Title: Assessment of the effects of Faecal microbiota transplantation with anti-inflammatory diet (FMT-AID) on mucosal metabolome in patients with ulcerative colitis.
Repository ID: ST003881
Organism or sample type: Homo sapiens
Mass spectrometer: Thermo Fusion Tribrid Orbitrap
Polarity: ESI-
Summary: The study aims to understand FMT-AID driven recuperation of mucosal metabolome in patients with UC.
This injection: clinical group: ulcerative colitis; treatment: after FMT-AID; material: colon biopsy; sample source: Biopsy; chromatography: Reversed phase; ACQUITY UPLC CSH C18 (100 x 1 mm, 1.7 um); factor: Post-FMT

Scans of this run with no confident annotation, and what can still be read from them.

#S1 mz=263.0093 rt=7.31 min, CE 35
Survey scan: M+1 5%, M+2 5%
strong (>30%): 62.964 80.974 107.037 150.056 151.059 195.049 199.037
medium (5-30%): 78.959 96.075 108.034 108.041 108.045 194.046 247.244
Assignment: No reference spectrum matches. Tentative formulas, best first: C5H13O8P2-, score 0.57. The first would be C5H14O8P2 as [M-H]-. Under C5H13O8P2-: fragment formulas: 80.974 H2O3P-, 78.959 O3P-.

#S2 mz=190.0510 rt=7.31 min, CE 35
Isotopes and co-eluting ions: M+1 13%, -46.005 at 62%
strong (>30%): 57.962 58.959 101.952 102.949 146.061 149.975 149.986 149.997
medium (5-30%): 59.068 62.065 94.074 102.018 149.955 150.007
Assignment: Ion formula C10H8NO3-; adduct and structure open. Much of the strong signal is not assigned to this ion.

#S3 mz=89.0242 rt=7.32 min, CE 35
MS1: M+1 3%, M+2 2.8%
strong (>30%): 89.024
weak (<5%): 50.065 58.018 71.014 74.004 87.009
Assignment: Likely formula C3H6O3 ([M-H]-, ion C3H5O3-).
